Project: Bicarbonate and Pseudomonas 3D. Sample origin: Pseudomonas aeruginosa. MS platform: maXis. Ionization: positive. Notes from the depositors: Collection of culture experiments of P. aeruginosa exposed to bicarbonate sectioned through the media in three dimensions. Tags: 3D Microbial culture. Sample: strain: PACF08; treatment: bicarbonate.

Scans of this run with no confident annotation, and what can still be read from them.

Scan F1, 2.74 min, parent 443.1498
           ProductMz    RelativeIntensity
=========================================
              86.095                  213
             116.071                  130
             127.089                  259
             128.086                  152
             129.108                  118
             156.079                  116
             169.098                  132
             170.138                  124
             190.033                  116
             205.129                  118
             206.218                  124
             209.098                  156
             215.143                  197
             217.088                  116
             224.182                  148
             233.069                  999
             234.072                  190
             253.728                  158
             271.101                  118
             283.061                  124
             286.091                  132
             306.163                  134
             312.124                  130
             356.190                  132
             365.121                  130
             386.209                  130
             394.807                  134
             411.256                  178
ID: Fragments with one fitting formula: 116.071 C5H10NO2+, 86.095 C5H12N+. Commonly read as 86.095 (leucine or isoleucine immonium), though other structures fit. Formula: undetermined. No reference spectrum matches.

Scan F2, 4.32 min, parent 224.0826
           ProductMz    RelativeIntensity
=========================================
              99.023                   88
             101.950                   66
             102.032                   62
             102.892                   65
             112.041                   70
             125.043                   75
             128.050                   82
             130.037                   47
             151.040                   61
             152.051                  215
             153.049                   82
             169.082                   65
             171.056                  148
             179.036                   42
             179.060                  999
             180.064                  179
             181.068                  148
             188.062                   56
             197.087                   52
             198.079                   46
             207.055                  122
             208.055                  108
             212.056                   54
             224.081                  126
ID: [M+H]+ of C13H9N3O; best candidate, uncertain: phenazine-1-carboxamide, NC(=O)c1cccc2nc3ccccc3nc12. Class: Diazanaphthalenes. Confidence 0.58.
Candidates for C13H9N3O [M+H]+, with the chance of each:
phenazine-1-carboxamide, NC(=O)c1cccc2nc3ccccc3nc12, p=0.58
other, p=0.42
Peak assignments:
224.081 = C13H10N3O+ precursor
207.055 = C13H7N2O+ (NH3 lost)
179.060 = C12H7N2+ (CH3NO lost)
171.056 = C10H7N2O+ (C3H3N lost)
128.050 = C9H6N+ (C4H4N2O lost)

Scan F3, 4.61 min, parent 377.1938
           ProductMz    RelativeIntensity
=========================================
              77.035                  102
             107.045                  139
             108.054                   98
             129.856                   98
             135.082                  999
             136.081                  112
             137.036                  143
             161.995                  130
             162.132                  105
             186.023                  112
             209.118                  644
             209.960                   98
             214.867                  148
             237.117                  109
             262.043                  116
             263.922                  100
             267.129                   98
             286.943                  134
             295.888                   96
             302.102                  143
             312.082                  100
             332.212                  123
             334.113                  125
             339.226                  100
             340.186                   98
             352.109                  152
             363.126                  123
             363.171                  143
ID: Best ion formula, uncertain: C21H29O6+. Much of the strong signal is not assigned to this ion.

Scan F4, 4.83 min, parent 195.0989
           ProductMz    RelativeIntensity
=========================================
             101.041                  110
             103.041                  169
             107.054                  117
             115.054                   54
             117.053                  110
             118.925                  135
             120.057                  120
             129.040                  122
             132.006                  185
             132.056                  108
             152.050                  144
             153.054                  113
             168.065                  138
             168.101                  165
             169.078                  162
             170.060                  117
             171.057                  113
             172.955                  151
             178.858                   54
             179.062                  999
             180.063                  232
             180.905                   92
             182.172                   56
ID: Losses from the precursor: C6H6 to 117.053. Formula: undetermined. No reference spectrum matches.

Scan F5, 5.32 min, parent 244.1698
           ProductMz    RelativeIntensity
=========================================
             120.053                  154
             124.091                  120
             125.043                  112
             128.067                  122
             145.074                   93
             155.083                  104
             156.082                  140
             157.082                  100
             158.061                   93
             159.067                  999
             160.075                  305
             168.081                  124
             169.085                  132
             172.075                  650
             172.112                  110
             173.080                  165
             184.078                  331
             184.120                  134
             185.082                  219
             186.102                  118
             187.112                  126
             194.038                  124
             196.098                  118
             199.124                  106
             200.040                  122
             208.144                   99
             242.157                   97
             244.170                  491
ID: Likely formula C16H21NO ([M+H]+, ion C16H22NO+).

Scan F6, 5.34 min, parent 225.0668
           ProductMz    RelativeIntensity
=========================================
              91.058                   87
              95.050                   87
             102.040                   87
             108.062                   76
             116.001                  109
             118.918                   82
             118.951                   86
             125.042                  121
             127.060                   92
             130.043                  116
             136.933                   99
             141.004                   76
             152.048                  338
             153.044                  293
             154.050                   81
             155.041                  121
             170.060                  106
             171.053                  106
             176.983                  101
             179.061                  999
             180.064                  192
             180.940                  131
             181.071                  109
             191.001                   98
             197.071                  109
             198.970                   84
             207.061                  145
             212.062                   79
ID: [M+H]+ of C13H8N2O2; best candidate, uncertain: phenazine-1-carboxylic acid, O=C(O)c1cccc2nc3ccccc3nc12. Confidence 0.56.
Candidates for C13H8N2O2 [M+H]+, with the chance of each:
phenazine-1-carboxylic acid, O=C(O)c1cccc2nc3ccccc3nc12, p=0.56
phenazine-2-carboxylic acid, O=C(O)c1ccc2nc3ccccc3nc2c1, p=0.06
other, p=0.38
Peak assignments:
197.071 = C12H9N2O+ (CO lost)
179.061 = C12H7N2+ (CH2O2 lost)
170.060 = C11H8NO+ (C2HNO lost)
152.048 = C11H6N+ (C2H3NO2 lost)

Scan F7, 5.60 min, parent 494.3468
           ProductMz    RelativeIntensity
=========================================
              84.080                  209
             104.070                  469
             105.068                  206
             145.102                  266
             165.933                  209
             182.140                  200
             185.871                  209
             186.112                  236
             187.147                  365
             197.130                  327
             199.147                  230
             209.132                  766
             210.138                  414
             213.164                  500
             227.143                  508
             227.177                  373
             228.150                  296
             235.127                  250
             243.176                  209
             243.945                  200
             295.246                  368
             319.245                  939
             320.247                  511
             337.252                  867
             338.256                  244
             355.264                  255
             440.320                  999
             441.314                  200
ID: Composition C28H48NO6+; not identified further.

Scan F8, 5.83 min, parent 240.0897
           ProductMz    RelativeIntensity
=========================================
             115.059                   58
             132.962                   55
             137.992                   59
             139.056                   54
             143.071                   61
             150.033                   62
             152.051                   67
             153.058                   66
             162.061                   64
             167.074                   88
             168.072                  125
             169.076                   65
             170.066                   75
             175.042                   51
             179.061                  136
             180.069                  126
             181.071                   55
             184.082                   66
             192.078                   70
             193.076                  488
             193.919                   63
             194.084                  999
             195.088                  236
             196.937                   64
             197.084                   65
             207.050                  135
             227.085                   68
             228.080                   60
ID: Losses from the precursor: CH2O2 to 194.084, C2H4O2 to 180.069. Formula: undetermined. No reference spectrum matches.

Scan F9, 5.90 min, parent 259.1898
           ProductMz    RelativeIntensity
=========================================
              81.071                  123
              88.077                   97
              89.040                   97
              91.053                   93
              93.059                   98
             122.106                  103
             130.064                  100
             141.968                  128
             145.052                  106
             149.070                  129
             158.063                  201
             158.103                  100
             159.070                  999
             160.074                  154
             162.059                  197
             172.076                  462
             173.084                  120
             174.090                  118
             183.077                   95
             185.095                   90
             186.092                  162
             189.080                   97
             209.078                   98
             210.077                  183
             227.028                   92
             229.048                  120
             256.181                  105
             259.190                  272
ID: Formula: undetermined. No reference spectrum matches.

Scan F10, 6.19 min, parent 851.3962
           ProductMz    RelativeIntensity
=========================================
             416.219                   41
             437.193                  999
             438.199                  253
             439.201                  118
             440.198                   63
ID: Best ion formula, uncertain: C48H60NaO12+. A better scan would help confirm this. Confidence 0.77.

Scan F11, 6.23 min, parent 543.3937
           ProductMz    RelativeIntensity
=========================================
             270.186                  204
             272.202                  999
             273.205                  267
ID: Best ion formula, uncertain: C36H51N2O2+. Confidence 0.76.
Peak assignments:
272.202 = C18H26NO+
270.186 = C18H24NO+

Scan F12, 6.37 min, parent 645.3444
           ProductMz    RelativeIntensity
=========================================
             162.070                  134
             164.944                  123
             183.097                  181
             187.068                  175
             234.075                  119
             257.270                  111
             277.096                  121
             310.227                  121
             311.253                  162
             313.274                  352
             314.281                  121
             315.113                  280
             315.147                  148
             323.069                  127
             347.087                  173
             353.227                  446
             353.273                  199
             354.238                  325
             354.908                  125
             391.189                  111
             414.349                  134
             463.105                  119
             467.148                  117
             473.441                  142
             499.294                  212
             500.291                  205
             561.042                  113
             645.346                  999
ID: Best ion formula, uncertain: C30H54NaO13+. A better scan would help confirm this. Confidence 0.76.
Candidates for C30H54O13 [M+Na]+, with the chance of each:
CCCCCCC(CC(=O)O)OC(=O)CC(CCCCCC)OC1OC(C)C(O)C(O)C1OC1OC(C)C(O)C(O)C1O, p=0.07
CCCCCCCC(CC(=O)O)OC(=O)CC(CCCCC)OC1OC(C)C(O)C(O)C1OC1OC(C)C(O)C(O)C1O, p=0.06
other, p=0.87
Peak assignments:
645.346 = C30H54NaO13+ precursor
313.274 = C19H37O3+
311.253 = C17H36NaO3+

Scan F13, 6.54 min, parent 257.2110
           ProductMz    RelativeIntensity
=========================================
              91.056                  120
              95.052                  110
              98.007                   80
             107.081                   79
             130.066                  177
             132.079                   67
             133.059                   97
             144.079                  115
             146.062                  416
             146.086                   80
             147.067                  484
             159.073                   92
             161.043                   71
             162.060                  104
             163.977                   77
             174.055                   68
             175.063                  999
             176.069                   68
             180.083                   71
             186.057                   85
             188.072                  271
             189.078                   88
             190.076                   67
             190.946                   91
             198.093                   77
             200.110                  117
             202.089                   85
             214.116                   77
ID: Formula: undetermined. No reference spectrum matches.

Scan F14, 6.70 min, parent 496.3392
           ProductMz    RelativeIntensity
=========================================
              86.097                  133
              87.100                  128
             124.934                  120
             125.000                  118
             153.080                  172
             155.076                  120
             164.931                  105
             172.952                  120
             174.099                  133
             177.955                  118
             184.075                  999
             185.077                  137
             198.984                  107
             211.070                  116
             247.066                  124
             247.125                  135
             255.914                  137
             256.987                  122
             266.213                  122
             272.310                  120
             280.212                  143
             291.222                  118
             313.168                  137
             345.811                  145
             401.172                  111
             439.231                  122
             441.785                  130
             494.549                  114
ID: Best ion formula, uncertain: C24H51NO7P+.

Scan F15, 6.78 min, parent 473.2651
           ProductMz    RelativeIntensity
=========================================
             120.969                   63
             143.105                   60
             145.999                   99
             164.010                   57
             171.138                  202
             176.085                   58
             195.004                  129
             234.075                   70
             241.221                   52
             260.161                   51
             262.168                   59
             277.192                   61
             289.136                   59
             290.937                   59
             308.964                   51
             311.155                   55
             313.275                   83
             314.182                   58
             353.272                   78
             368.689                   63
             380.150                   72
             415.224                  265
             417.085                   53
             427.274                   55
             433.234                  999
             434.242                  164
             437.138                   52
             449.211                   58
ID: Ranked ion formulas (unconfirmed): C26H37N2O6+, score 0.19. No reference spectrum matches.

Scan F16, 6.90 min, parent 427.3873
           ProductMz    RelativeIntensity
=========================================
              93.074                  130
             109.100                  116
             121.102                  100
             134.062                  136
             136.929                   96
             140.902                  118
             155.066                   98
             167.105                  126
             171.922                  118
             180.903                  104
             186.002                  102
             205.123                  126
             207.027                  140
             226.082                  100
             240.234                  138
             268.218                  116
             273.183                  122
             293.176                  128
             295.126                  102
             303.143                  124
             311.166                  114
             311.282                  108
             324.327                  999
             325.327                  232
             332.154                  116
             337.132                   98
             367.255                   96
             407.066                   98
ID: Best ion formula, uncertain: C25H51N2O3+. A better scan would help confirm this. Much of the strong signal is not assigned to this ion.

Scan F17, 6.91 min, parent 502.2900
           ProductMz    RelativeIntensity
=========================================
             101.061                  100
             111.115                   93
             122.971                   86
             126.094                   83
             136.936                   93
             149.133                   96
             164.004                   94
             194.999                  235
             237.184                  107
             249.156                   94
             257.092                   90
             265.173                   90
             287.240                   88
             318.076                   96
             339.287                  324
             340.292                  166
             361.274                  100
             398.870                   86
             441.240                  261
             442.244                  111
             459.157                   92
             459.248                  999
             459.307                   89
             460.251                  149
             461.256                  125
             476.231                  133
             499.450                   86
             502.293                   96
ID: Likely formula C23H46NO7P ([M+Na]+, ion C23H46NNaO7P+). Class: Glycerophospholipids. Confidence 0.89.
Peak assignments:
502.293 = C23H46NNaO7P+ precursor
459.248 = C21H41NaO7P+ (C2H5N lost)
441.240 = C21H39NaO6P+ (C2H7NO lost)
237.184 = C15H25O2+
149.133 = C11H17+
101.061 = C5H9O2+

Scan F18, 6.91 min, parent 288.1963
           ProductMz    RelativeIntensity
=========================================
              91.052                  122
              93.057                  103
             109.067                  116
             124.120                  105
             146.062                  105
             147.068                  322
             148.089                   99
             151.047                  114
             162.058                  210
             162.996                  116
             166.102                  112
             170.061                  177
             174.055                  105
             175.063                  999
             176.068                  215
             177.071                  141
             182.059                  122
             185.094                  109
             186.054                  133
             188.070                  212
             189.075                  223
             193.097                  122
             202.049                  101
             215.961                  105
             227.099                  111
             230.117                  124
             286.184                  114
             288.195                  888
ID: Composition C18H26NO2+; not identified further.

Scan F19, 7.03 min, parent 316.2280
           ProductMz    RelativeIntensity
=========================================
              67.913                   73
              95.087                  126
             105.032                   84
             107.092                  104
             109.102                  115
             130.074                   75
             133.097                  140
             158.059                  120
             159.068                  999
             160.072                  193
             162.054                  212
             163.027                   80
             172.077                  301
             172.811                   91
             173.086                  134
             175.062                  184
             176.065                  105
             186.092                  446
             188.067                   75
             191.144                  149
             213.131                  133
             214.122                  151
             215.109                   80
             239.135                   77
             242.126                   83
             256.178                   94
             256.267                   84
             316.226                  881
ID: Likely formula C20H29NO2 ([M+H]+, ion C20H30NO2+). Class: Quinolines and derivatives. Confidence 0.72.
Candidates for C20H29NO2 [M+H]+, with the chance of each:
1-hydroxy-2-undecylquinolin-4-one, CCCCCCCCCCCc1cc(=O)c2ccccc2n1O, p=0.09
O=c1cc(CCCCCCCCCCCO)[nH]c2ccccc12 (in silico), p=0.05
other, p=0.86
Peak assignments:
316.226 = C20H30NO2+ precursor
214.122 = C14H16NO+ (C6H14O lost)
191.144 = C13H19O+ (C7H11NO lost)
186.092 = C12H12NO+ (C8H18O lost)
175.062 = C10H9NO2+•
162.054 = C9H8NO2+ (C11H22 lost)
159.068 = C10H9NO+•
158.059 = C10H8NO+ (C10H22O lost)
109.102 = C8H13+
